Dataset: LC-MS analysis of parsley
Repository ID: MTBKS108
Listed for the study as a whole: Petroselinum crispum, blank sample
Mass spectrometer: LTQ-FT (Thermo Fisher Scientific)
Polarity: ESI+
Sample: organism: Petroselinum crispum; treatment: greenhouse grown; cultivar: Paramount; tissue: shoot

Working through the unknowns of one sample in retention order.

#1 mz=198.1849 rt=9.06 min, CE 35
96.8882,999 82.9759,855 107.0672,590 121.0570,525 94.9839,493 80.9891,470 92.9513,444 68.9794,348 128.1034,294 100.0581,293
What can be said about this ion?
Best ion formula, uncertain: C12H24NO+. Much of the strong signal is not assigned to this ion.

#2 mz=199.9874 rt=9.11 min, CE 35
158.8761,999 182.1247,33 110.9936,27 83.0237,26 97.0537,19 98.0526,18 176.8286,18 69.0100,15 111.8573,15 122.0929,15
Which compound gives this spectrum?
Reads as inorganic or metal-containing ion. This scan alone may not settle the call. (p = 0.78) The spectrum may be mixed.

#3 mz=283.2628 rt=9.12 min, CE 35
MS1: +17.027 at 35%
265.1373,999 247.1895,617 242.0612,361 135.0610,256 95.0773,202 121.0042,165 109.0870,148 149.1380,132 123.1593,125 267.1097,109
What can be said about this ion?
Best ion formula, uncertain: C18H35O2+. Much of the strong signal is not assigned to this ion.

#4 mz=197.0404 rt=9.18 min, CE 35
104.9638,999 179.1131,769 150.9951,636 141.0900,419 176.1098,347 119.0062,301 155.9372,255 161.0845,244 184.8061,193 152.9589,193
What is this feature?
Formula: undetermined. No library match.

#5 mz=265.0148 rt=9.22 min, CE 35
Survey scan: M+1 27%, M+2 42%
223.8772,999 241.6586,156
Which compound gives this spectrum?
Reads as inorganic or metal-containing ion. This scan alone may not settle the call. (p = 0.78)

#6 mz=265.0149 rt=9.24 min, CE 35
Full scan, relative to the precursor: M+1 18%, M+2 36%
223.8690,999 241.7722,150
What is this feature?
Reads as inorganic or metal-containing ion. This scan alone may not settle the call. (p = 0.78)

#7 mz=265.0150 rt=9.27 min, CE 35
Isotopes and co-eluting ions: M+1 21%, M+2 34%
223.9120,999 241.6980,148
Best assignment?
Reads as inorganic or metal-containing ion. This scan alone may not settle the call. (p = 0.78)

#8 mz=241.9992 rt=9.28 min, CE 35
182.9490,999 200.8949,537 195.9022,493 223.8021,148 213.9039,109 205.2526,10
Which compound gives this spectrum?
Reads as inorganic or metal-containing ion. (p = 0.65)

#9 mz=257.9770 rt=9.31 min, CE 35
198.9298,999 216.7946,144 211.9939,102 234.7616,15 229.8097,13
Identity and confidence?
Reads as inorganic or metal-containing ion. (p = 0.65)

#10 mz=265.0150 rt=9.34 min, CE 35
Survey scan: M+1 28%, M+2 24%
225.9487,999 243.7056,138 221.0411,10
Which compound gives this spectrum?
Reads as inorganic or metal-containing ion. This scan alone may not settle the call. (p = 0.78)

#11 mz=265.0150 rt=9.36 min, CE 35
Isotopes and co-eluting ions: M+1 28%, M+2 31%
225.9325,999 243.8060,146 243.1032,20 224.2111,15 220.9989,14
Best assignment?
Reads as inorganic or metal-containing ion. (p = 0.65)

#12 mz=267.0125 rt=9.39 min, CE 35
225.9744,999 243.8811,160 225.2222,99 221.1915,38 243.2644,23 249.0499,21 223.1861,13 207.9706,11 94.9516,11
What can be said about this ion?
Reads as inorganic or metal-containing ion. (p = 0.65)

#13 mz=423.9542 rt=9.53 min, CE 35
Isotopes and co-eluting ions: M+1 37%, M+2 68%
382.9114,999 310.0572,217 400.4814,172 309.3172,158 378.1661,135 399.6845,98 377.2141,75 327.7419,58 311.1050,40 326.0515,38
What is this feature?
Reads as inorganic or metal-containing ion. This scan alone may not settle the call. (p = 0.78)

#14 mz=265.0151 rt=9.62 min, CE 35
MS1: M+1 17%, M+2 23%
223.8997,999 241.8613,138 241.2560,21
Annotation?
Reads as inorganic or metal-containing ion. This scan alone may not settle the call. (p = 0.78)

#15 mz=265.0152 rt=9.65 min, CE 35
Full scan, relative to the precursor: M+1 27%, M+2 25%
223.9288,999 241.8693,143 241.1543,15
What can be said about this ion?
Reads as inorganic or metal-containing ion. This scan alone may not settle the call. (p = 0.78)

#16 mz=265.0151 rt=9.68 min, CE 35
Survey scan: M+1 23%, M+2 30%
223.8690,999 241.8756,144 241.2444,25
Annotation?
Reads as inorganic or metal-containing ion. This scan alone may not settle the call. (p = 0.78)

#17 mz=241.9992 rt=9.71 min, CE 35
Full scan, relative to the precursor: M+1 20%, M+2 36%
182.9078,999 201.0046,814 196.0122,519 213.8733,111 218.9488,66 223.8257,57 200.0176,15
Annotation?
Reads as inorganic or metal-containing ion. This scan alone may not settle the call. (p = 0.78)

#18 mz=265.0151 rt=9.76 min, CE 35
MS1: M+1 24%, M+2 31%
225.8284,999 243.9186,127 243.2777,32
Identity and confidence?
Reads as inorganic or metal-containing ion. This scan alone may not settle the call. (p = 0.78)

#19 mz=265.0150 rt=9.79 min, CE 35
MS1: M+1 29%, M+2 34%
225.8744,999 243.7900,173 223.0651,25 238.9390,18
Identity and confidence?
Reads as inorganic or metal-containing ion. (p = 0.65)

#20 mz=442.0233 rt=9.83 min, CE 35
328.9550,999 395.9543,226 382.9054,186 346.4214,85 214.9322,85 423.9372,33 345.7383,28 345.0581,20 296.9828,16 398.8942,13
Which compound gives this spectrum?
Reads as inorganic or metal-containing ion. (p = 0.65) The spectrum may be mixed.

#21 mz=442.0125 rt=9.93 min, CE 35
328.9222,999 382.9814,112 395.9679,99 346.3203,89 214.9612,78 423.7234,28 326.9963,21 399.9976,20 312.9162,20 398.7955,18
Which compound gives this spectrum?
Reads as inorganic or metal-containing ion. (p = 0.65) The spectrum may be mixed.

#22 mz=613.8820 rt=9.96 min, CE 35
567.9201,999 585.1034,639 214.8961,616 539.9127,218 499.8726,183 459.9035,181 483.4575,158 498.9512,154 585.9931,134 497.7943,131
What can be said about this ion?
Reads as inorganic or metal-containing ion. (p = 0.65) The spectrum may be mixed.

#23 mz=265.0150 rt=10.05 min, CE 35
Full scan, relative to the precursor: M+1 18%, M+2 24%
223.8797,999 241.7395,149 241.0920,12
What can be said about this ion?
Reads as inorganic or metal-containing ion. This scan alone may not settle the call. (p = 0.78)

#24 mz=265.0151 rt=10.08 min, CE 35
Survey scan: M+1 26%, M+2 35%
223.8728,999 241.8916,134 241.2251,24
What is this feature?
Reads as inorganic or metal-containing ion. This scan alone may not settle the call. (p = 0.78)

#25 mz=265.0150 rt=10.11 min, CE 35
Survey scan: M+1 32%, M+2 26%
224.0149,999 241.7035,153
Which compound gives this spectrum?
Reads as inorganic or metal-containing ion. This scan alone may not settle the call. (p = 0.78)

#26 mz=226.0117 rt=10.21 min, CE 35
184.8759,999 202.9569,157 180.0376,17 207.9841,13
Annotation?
Reads as inorganic or metal-containing ion. (p = 0.65)

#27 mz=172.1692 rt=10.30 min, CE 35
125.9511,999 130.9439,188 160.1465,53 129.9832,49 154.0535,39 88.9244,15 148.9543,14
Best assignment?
Best ion formula, uncertain: C10H22NO+. Much of the strong signal is not assigned to this ion.

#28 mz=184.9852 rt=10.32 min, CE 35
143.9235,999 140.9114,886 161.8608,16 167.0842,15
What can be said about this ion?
Reads as inorganic or metal-containing ion. (p = 0.65) The spectrum may be mixed.

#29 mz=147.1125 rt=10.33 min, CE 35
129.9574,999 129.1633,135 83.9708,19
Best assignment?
Best ion formula, uncertain: C6H15N2O2+. Much of the strong signal is not assigned to this ion.

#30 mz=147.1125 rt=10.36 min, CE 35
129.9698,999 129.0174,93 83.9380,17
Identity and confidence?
Best ion formula, uncertain: C6H15N2O2+. Much of the strong signal is not assigned to this ion.

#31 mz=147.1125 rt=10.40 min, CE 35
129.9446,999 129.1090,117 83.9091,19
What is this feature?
Best ion formula, uncertain: C6H15N2O2+. Much of the strong signal is not assigned to this ion.

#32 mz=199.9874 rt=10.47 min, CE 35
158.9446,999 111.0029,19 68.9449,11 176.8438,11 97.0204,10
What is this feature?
Reads as inorganic or metal-containing ion. (p = 0.65) The spectrum may be mixed.

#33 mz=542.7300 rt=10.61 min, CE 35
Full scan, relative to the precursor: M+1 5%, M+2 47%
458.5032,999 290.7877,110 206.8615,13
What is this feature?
Reads as inorganic or metal-containing ion. This scan alone may not settle the call. (p = 0.78)

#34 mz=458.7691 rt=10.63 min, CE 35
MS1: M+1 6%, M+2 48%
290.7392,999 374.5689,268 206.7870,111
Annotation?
Reads as inorganic or metal-containing ion. This scan alone may not settle the call. (p = 0.78)
